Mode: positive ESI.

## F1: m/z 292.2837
85.101 19 C6H13+
89.060 70
99.117 2
107.070 100 C4H11O3+
275.257 22 C16H35O3+
ID: Tentatively 2-(2-dodecoxyethoxy)ethanol, CCCCCCCCCCCCOCCOCCO or a related isomer (C16H34O3, [M+NH4]+). Class: Organooxygen compounds. Observed at 5.8 min.
Ranked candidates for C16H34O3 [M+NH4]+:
54% 2-(2-dodecoxyethoxy)ethanol, CCCCCCCCCCCCOCCOCCO
4% 2-[2-(10-methylundecoxy)ethoxy]ethanol, CC(C)CCCCCCCCCOCCOCCO
3% 2-[2-(9-methylundecoxy)ethoxy]ethanol, CCC(C)CCCCCCCCOCCOCCO
39% other

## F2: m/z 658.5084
85.101 5 C6H13+
87.044 8 C4H7O2+
89.060 100 C4H9O2+
107.070 2
117.091 2
131.070 3
133.086 75 C6H13O3+
177.112 22 C8H17O4+
221.138 3
239.149 2
283.175 2
459.279 18 C20H43O11+
658.514 3 precursor
ID: C33H72NO11+; most likely C33H68O11 as [M+NH4]+. No structure assigned. Class: Organooxygen compounds. Observed at 5.9 min.
Ranked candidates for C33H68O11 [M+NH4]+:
23% C13-Alcohol-10-ethoxylate, CCCCCCCCCCCCCOCCOCCOCCOCCOCCOCCOCCOCCOCCOCCO
20% CCCCCCCCCCCC(C)OCCOCCOCCOCCOCCOCCOCCOCCOCCOCCO
5% CC(C)CCCCCCCCCCOCCOCCOCCOCCOCCOCCOCCOCCOCCOCCO
52% other

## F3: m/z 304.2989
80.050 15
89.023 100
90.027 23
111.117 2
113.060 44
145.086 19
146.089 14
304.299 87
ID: Ion formula probably C21H38N+. Much of the strong signal is not assigned to this ion. Observed at 5.8 min.

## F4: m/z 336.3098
81.070 9 C6H9+
83.086 9 C6H11+
85.101 25 C6H13+
89.060 100
90.977 11
95.086 10 C7H11+
97.101 6 C7H13+
107.070 6 C4H11O3+
109.101 3
111.117 3
117.091 2
121.102 3
133.086 28
151.096 89 C6H15O4+
158.964 7
226.951 4
301.289 8
319.283 25 C18H39O4+
ID: Likely Triethylene Glycol Monododecyl Ether, CCCCCCCCCCCCOCCOCCOCCO or a close isomer (C18H38O4, [M+NH4]+). Class: Organooxygen compounds. Observed at 5.8 min.
Ranked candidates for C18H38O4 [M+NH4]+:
71% Triethylene Glycol Monododecyl Ether, CCCCCCCCCCCCOCCOCCOCCO
6% 2-[2-[2-(10-methylundecoxy)ethoxy]ethoxy]ethanol, CC(C)CCCCCCCCCOCCOCCOCCO
5% 2-[2-[2-(3-methylundecoxy)ethoxy]ethoxy]ethanol, CCCCCCCCC(C)CCOCCOCCOCCO
4% 2-[2-[2-(9-methylundecoxy)ethoxy]ethoxy]ethanol, CCC(C)CCCCCCCCOCCOCCOCCO
3% 2-[2-[2-(5-methylundecoxy)ethoxy]ethoxy]ethanol, CCCCCCC(C)CCCCOCCOCCOCCO
11% other

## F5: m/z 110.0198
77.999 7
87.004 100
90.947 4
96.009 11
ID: Likely magnesium adduct ion: MgC2H4N3O+. Observed at 5.9 min.

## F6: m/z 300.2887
81.070 9 C6H9+
83.086 7 C6H11+
85.101 14 C6H13+
95.085 17 C7H11+
97.101 5 C7H13+
109.101 9 C8H13+
123.117 4 C9H15+
137.132 2
239.237 4 C16H31O+
282.279 19 C18H36NO+
283.263 67 C18H35O2+
300.289 100 precursor
ID: Likely Palmitoylethanolamide, CCCCCCCCCCCCCCCC(=O)NCCO or a close isomer (C18H37NO2, [M+H]+). Observed at 5.9 min.
Ranked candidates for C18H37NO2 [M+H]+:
76% Palmitoylethanolamide, CCCCCCCCCCCCCCCC(=O)NCCO
4% 2-aminoethyl hexadecanoate, CCCCCCCCCCCCCCCC(=O)OCCN
20% other

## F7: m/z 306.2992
80.050 5
81.053 3
85.101 81 C6H13+
89.023 20
89.060 50
90.027 10
90.977 5
91.027 20
92.031 4
99.117 8 C7H15+
107.070 100 C4H11O3+
113.060 34
113.133 6 C8H17+
114.063 4
127.148 6 C9H19+
146.089 4
147.091 5
148.094 3
171.138 32
199.169 3
289.273 24 C17H37O3+
ID: C17H40NO3+; most likely C17H36O3 as [M+NH4]+. No structure assigned. Class: Organooxygen compounds. Observed at 5.9 min.
Ranked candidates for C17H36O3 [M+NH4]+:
16% 2-(2-tridecoxyethoxy)ethanol, CCCCCCCCCCCCCOCCOCCO
8% 2-[2-(11-methyldodecoxy)ethoxy]ethanol, CC(C)CCCCCCCCCCOCCOCCO
3% CCC(C)CCCCCCCCCOCCOCCO (in silico)
73% other

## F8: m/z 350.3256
85.101 30 C6H13+
87.044 11 C4H7O2+
89.023 77 C3H5O3+
89.060 71
99.117 3
107.070 6 C4H11O3+
133.086 17
145.086 45 C7H13O3+
151.096 100 C6H15O4+
303.216 4
333.300 14 C19H41O4+
ID: Tentatively 2-[2-(2-tridecoxyethoxy)ethoxy]ethanol, CCCCCCCCCCCCCOCCOCCOCCO or a related isomer (C19H40O4, [M+NH4]+). Observed at 5.9 min.
Ranked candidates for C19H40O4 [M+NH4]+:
69% 2-[2-(2-tridecoxyethoxy)ethoxy]ethanol, CCCCCCCCCCCCCOCCOCCOCCO
31% other

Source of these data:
Species: Homo sapiens
Mass spectrometer: Q Exactive
Run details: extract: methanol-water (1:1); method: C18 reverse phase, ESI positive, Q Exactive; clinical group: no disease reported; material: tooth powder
Title: phase2 1000 teeth
